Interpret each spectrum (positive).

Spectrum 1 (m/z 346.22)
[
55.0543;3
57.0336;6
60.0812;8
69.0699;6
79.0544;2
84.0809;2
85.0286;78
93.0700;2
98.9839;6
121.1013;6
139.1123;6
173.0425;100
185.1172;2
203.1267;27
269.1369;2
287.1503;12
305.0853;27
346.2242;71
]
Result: Fragments with one fitting formula: 139.1123 C9H15O+, 121.1013 C9H13+, 85.0286 C4H5O2+, 69.0699 C5H9+, 60.0812 C3H10N+, 57.0336 C3H5O+. Possible markers: 85.0286 (the acylcarnitine marker). Elutes at 8.0 min.

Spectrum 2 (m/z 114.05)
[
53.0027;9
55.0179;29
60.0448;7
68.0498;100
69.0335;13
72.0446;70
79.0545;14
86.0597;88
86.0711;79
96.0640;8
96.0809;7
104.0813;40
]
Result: No confident match or formula. Elutes at 8.1 min.

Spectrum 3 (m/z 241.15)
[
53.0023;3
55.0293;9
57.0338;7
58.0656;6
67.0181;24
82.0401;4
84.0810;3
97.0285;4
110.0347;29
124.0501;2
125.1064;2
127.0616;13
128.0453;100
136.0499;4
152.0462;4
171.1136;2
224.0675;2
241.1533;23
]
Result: Fragments with one fitting formula: 58.0656 C3H8N+, 55.0293 C2H3N2+. Elutes at 8.1 min.

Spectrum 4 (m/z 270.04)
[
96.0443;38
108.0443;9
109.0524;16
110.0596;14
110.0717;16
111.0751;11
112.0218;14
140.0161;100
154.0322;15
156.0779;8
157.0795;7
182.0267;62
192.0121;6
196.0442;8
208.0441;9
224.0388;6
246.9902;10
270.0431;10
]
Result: Fragments with one fitting formula: 110.0717 C5H8N3+. Possible markers: 110.0717 (histidine immonium). Elutes at 8.1 min.

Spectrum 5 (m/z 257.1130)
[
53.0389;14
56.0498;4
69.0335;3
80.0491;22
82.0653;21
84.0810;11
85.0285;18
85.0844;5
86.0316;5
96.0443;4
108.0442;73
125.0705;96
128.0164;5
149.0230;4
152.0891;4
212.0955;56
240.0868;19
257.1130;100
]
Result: Fragments with one fitting formula: 108.0442 C6H6NO+, 85.0285 C4H5O2+, 84.0810 C5H10N+, 82.0653 C5H8N+, 80.0491 C5H6N+, 53.0389 C4H5+. Elutes at 8.1 min.

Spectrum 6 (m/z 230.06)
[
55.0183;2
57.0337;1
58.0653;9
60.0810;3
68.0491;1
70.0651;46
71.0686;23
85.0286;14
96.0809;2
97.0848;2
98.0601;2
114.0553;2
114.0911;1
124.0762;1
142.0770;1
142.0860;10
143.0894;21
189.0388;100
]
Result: Fragments with one fitting formula: 142.0860 C7H12NO2+, 85.0286 C4H5O2+, 70.0651 C4H8N+, 58.0653 C3H8N+. Possible markers: 70.0651 (proline immonium). Elutes at 8.2 min.

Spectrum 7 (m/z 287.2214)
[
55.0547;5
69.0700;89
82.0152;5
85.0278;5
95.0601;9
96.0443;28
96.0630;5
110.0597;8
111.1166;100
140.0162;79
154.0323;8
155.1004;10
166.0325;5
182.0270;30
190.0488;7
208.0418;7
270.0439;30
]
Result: Fragments with one fitting formula: 111.1166 C8H15+, 95.0601 C5H7N2+, 69.0700 C5H9+, 55.0547 C4H7+. Elutes at 8.2 min.

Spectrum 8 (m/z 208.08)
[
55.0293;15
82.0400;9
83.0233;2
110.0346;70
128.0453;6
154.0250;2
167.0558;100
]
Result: Likely siloxane background ion. Elutes at 8.2 min.

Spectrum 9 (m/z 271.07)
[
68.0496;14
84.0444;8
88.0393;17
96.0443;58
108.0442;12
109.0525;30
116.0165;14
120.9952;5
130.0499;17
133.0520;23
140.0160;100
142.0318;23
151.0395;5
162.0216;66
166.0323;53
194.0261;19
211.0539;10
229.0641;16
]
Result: Fragments with one fitting formula: 130.0499 C5H8NO3+, 108.0442 C6H6NO+, 96.0443 C5H6NO+, 88.0393 C3H6NO2+, 84.0444 C4H6NO+, 68.0496 C4H6N+. Elutes at 8.2 min.

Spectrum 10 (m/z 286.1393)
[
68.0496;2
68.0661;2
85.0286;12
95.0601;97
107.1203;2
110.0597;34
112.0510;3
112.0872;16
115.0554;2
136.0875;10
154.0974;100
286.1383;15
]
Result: Fragments with one fitting formula: 154.0974 C7H12N3O+, 112.0872 C5H10N3+, 110.0597 C6H8NO+, 95.0601 C5H7N2+, 85.0286 C4H5O2+. Elutes at 8.2 min.

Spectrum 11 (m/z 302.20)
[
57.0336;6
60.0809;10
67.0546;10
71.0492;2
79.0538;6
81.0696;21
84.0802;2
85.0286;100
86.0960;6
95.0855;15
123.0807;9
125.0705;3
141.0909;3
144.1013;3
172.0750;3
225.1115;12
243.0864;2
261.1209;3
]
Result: Fragments with one fitting formula: 123.0807 C8H11O+, 95.0855 C7H11+, 86.0960 C5H12N+, 85.0286 C4H5O2+, 81.0696 C6H9+, 79.0538 C6H7+, 67.0546 C5H7+, 60.0809 C3H10N+, 57.0336 C3H5O+. Possible markers: 85.0286 (the acylcarnitine marker). Elutes at 8.2 min.

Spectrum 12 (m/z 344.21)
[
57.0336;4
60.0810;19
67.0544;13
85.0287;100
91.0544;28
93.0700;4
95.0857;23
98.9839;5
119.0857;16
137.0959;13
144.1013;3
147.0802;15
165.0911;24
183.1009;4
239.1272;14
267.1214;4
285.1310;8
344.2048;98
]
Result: Fragments with one fitting formula: 137.0959 C9H13O+, 119.0857 C9H11+, 95.0857 C7H11+, 91.0544 C7H7+, 85.0287 C4H5O2+, 67.0544 C5H7+, 60.0810 C3H10N+. Possible markers: 91.0544 (benzyl or tropylium), 85.0287 (the acylcarnitine marker). Elutes at 8.2 min.

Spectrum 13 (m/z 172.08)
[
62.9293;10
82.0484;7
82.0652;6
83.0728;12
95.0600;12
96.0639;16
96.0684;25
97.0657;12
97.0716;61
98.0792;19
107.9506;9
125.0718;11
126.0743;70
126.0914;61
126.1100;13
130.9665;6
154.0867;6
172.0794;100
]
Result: Ion formula C7H11N2O3+; adduct and structure open. The selected precursor is its M+1 isotope peak. Elutes at 8.3 min.

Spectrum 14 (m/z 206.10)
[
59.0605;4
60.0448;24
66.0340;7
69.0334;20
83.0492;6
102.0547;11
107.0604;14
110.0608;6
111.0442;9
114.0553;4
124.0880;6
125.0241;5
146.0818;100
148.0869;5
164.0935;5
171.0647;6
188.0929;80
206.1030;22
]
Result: Fragments with one fitting formula: 107.0604 C6H7N2+, 66.0340 C4H4N+. Elutes at 8.3 min.

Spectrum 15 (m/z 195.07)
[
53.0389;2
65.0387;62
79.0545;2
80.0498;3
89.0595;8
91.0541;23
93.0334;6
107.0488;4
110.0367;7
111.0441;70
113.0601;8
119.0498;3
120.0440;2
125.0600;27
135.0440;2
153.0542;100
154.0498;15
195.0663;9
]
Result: Fragments with one fitting formula: 91.0541 C7H7+, 89.0595 C4H9O2+, 65.0387 C5H5+. Possible markers: 91.0541 (benzyl or tropylium). Elutes at 8.3 min.

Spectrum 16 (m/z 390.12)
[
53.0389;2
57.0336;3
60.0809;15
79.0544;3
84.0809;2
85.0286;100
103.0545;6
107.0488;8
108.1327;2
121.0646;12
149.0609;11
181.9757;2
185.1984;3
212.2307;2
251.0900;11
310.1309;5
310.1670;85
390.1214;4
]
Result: Fragments with one fitting formula: 121.0646 C8H9O+, 107.0488 C7H7O+, 103.0545 C8H7+, 85.0286 C4H5O2+, 60.0809 C3H10N+. Possible markers: 85.0286 (the acylcarnitine marker). Elutes at 8.3 min.

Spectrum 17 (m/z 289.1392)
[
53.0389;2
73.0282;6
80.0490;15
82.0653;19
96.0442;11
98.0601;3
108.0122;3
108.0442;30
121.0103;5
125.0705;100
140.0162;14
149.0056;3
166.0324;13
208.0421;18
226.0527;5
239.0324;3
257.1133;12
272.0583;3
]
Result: Fragments with one fitting formula: 125.0705 C6H9N2O+, 108.0442 C6H6NO+, 96.0442 C5H6NO+, 82.0653 C5H8N+, 80.0490 C5H6N+, 73.0282 C3H5O2+. Elutes at 8.3 min.

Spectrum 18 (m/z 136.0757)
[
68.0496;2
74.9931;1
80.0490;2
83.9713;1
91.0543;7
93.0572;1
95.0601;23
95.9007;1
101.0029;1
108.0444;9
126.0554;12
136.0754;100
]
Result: Fragments with one fitting formula: 108.0444 C6H6NO+, 95.0601 C5H7N2+, 91.0543 C7H7+, 80.0490 C5H6N+, 68.0496 C4H6N+. Possible markers: 91.0543 (benzyl or tropylium). Elutes at 8.4 min.

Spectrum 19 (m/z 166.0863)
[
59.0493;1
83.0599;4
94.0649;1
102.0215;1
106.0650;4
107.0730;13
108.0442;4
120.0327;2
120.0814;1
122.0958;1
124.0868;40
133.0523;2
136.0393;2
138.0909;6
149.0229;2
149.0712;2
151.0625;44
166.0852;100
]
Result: Fragments with one fitting formula: 124.0868 C6H10N3+, 108.0442 C6H6NO+, 106.0650 C7H8N+. Elutes at 8.4 min.

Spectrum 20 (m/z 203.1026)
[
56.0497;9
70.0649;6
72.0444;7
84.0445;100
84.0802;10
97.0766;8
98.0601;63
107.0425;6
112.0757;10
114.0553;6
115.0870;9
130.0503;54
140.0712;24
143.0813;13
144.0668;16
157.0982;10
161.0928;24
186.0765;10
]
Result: Fragments with one fitting formula: 143.0813 C6H11N2O2+, 130.0503 C5H8NO3+, 115.0870 C5H11N2O+, 114.0553 C5H8NO2+, 112.0757 C6H10NO+, 98.0601 C5H8NO+, 97.0766 C5H9N2+, 84.0802 C5H10N+, 84.0445 C4H6NO+, 72.0444 C3H6NO+, 70.0649 C4H8N+, 56.0497 C3H6N+. Possible markers: 84.0445 (glutamate or glutamine fragment). Elutes at 8.4 min.

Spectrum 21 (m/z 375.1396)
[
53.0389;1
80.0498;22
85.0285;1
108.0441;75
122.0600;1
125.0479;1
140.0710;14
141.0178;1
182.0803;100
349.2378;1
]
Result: Fragments with one fitting formula: 140.0710 C7H10NO2+, 108.0441 C6H6NO+, 80.0498 C5H6N+. Elutes at 8.5 min.

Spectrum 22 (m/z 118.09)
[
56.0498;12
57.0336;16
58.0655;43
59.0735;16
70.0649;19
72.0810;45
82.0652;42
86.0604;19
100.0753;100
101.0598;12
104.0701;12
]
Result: No confident match or formula. Elutes at 8.5 min.

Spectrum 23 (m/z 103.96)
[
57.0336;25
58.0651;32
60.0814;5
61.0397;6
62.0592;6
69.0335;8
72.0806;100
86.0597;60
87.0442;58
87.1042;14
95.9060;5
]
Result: Unknown. Elutes at 8.5 min.

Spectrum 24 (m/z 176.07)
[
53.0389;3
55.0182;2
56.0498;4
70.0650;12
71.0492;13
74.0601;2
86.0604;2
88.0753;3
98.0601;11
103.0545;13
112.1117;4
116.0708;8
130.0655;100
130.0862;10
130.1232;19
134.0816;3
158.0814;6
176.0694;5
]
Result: Fragments with one fitting formula: 130.0655 C9H8N+, 103.0545 C8H7+, 98.0601 C5H8NO+, 71.0492 C4H7O+, 70.0650 C4H8N+. Possible markers: 130.0655 (indole methylene). Elutes at 8.5 min.

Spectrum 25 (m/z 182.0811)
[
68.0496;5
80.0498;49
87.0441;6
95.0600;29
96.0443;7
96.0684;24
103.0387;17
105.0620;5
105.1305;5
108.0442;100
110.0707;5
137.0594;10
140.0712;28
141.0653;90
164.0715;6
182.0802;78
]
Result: Fragments with one fitting formula: 108.0442 C6H6NO+, 103.0387 C4H7O3+, 96.0443 C5H6NO+, 87.0441 C4H7O2+, 80.0498 C5H6N+. Elutes at 8.5 min.

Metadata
Species: Homo sapiens
Instrument: Q Exactive
Preparation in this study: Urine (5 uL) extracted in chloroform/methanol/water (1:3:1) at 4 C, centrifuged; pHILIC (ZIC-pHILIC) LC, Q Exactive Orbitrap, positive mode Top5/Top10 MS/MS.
Method: pHILIC, Q Exactive, positive mode MS/MS
Smoking: NonSmoker
Clinical group: resistant hypertension patients
Material: urine
Extract: chloroform/methanol/water (1:3:1)
Dataset: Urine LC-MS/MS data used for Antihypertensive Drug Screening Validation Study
